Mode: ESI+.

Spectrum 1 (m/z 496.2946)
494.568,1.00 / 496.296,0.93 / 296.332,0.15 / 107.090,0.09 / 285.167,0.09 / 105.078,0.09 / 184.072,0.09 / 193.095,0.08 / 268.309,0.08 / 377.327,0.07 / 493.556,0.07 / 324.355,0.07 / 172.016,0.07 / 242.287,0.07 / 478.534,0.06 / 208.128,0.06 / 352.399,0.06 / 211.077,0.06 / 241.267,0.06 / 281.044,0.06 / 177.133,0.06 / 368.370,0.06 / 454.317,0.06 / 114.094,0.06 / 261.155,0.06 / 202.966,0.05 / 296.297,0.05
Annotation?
Best ion formula, uncertain: C28H44NNaO3P+. This ion alone may not settle the call. tR 471 s.

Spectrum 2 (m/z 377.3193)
157.103,1.00 [C12H13+] / 377.320,0.33 [C28H41+ (precursor)] / 159.120,0.19 / 158.107,0.10 / 142.082,0.07 / 109.106,0.06 / 171.119,0.06 [C13H15+] / 197.134,0.05 [C15H17+] / 183.119,0.04 [C14H15+] / 123.117,0.04 [C9H15+]
Identity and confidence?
The ion is C28H41+. A better scan would help confirm this. Confidence 0.90. tR 473 s.

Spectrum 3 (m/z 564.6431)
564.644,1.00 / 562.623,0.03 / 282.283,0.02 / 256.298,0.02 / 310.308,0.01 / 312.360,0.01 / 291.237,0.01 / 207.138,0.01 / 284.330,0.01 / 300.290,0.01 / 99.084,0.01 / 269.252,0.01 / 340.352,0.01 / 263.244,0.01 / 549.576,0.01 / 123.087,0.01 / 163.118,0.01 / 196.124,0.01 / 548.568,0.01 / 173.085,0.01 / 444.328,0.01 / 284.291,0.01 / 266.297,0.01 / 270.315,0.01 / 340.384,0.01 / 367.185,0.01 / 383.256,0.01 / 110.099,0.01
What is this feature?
Best ion formula, uncertain: C39H82N+. tR 482 s.

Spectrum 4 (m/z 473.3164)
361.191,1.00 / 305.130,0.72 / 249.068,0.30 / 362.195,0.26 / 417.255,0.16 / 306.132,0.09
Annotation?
Likely formula C29H45O3P ([M+H]+, ion C29H46O3P+). tR 507 s.

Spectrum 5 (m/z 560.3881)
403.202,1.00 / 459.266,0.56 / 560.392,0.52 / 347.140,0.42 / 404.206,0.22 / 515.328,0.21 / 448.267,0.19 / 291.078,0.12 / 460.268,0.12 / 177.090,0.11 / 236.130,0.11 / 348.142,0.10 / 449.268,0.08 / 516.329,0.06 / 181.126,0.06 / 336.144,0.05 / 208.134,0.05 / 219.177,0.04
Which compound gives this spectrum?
Best ion formula, uncertain: C31H55NNaO6+. A better scan would help confirm this. Some main peaks are unassigned, so the spectrum may be mixed. tR 495 s.

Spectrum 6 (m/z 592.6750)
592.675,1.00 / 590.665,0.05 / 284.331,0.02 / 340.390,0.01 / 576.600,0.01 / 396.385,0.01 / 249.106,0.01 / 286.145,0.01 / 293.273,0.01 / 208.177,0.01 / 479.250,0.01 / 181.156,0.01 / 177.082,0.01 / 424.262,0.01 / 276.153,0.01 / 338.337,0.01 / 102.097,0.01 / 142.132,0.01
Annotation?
Best ion formula, uncertain: C41H86N+. tR 484 s.

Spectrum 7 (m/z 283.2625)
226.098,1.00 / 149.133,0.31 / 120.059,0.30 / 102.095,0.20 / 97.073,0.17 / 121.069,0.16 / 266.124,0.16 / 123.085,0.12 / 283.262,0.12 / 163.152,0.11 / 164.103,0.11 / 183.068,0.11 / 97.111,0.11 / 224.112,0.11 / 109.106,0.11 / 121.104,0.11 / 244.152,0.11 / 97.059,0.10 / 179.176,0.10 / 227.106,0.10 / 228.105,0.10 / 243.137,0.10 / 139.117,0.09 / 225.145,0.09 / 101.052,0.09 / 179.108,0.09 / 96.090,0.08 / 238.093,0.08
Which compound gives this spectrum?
Best ion formula, uncertain: C18H35O2+. Some main peaks are unassigned, so the spectrum may be mixed. tR 470 s.

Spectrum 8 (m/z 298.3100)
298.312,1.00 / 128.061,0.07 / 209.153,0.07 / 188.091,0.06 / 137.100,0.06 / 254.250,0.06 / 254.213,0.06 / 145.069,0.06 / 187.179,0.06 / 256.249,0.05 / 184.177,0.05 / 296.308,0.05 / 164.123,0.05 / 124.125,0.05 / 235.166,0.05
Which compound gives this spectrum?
The ion is C19H40NO+. tR 499 s.

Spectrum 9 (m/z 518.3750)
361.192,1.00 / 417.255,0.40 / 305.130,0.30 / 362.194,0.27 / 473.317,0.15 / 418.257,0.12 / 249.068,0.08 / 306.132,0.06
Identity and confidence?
Formula candidates: C31H53NO3P+, score 0.12. tR 507 s.

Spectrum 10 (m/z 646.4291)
646.433,1.00 [C35H61NNaO8+ (precursor)] / 586.409,0.37 [C33H57NNaO6+ (loss of C2H4O2)] / 280.154,0.32 / 474.281,0.27 / 262.143,0.18 [C13H21NNaO3+] / 216.142,0.15 / 234.150,0.15 [C14H20NO2+] / 587.407,0.13 / 414.261,0.12 / 244.131,0.10 [C13H19NNaO2+] / 526.387,0.10 [C31H53NNaO4+] / 298.165,0.09 / 206.192,0.07 [C14H24N+] / 534.308,0.07 [C27H45NNaO8+] / 362.155,0.07 / 235.136,0.06 / 218.151,0.06 [C12H21NNaO+] / 535.309,0.05 / 281.158,0.05 / 188.146,0.05 / 278.145,0.05 / 305.178,0.04 / 475.303,0.04 [C26H44NaO6+] / 207.138,0.04 / 527.385,0.04 / 478.283,0.04 / 232.136,0.04 [C14H18NO2+] / 189.130,0.04
Best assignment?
Best ion formula, uncertain: C35H61NNaO8+. Confidence 0.69. tR 500 s.

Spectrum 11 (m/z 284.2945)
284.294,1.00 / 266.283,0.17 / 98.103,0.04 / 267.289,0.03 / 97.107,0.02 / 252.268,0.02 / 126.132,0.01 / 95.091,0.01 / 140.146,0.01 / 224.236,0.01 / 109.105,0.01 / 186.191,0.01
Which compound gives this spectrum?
Best ion formula, uncertain: C18H38NO+. A better scan would help confirm this. tR 506 s.

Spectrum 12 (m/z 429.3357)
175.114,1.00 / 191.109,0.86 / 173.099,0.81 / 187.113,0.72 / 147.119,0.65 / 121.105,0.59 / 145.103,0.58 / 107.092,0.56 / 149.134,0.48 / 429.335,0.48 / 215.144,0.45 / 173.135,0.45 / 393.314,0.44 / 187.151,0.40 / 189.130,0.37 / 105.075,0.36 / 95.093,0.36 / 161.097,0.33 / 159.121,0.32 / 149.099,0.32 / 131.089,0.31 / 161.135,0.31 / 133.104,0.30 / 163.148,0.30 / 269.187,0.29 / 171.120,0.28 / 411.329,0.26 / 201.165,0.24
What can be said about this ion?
Mass differences fit H2O to 411.329. Low-mass fragments fit 173.135 C13H17+, 149.134 C11H17+, 145.103 C11H13+. tR 486 s.

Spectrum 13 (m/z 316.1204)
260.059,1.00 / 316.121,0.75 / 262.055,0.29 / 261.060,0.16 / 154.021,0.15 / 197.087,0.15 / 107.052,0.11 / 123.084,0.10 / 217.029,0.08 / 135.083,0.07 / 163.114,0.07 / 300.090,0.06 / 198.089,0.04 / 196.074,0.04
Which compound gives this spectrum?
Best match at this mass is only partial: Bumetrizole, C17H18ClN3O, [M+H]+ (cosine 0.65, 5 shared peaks). Mass differences fit C4H8 to 260.059. tR 492 s.

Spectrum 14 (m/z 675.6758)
338.341,1.00 [C22H44NO+] / 321.315,0.32 [C22H41O+] / 339.345,0.27 / 303.305,0.23 [C22H39+] / 322.317,0.11 / 149.135,0.09 / 184.076,0.08 / 135.121,0.07 / 156.141,0.06 / 121.105,0.06 / 111.122,0.06 / 177.166,0.06 [C13H21+] / 198.187,0.06 [C12H24NO+] / 142.126,0.06 / 109.106,0.06 / 128.111,0.05 / 184.171,0.05 [C11H22NO+] / 97.107,0.05 / 114.096,0.05 / 304.307,0.05 / 226.218,0.05 [C14H28NO+] / 163.150,0.04 [C12H19+] / 212.202,0.04 [C13H26NO+] / 170.156,0.04 / 205.196,0.04 [C15H25+]
Best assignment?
Best ion formula, uncertain: C44H87N2O2+. A better scan would help confirm this. Confidence 0.83. tR 505 s.

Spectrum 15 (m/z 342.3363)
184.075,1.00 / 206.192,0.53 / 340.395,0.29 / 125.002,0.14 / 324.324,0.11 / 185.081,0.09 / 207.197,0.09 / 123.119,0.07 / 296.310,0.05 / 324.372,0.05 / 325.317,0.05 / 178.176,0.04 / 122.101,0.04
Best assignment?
Formula candidates: C21H44NO2+, score 0.21. tR 460 s.

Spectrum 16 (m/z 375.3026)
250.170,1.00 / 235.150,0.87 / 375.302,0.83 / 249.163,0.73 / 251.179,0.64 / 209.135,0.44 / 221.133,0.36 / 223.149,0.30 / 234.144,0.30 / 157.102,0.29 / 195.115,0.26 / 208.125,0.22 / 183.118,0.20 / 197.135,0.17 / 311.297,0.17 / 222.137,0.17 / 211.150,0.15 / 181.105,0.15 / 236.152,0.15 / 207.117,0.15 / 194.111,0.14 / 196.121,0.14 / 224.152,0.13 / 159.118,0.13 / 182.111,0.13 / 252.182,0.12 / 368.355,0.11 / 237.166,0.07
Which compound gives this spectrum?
Low-mass fragments fit 159.118 C12H15+, 157.102 C12H13+. tR 477 s.

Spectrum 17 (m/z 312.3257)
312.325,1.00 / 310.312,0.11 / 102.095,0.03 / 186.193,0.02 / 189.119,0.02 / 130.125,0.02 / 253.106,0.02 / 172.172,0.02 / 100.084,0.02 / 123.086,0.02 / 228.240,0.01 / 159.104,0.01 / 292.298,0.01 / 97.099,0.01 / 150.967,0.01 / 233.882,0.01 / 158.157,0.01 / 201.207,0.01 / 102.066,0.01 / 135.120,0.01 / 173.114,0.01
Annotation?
Best ion formula, uncertain: C20H42NO+. tR 500 s.

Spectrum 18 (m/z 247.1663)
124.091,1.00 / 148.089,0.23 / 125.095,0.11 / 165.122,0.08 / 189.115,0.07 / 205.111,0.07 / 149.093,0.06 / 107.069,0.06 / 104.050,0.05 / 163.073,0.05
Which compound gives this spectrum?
Best ion formula, uncertain: C12H19N6+. A better scan would help confirm this. Some main peaks are unassigned, so the spectrum may be mixed. tR 503 s.

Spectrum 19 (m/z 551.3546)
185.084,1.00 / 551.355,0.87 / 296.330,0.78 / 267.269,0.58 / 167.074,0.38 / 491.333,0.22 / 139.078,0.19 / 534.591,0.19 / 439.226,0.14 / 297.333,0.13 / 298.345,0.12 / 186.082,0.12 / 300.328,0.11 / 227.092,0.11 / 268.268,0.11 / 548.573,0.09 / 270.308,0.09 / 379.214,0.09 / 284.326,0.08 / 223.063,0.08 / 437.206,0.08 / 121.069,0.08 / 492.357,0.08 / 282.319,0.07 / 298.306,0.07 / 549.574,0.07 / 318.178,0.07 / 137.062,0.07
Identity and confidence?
Best ion formula, uncertain: C29H52NaO8+. A better scan would help confirm this. tR 488 s.

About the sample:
Sample origin: Trachymyrmex septentrionalis
Mass spectrometer: impact
This injection: extract: dichloromethane-methanol 2:1; material: ant; treatment: Trichoderma sp. JKS1884
Data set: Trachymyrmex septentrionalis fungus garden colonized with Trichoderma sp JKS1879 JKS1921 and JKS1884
Tags: Fungus garden, Trichoderma
Repository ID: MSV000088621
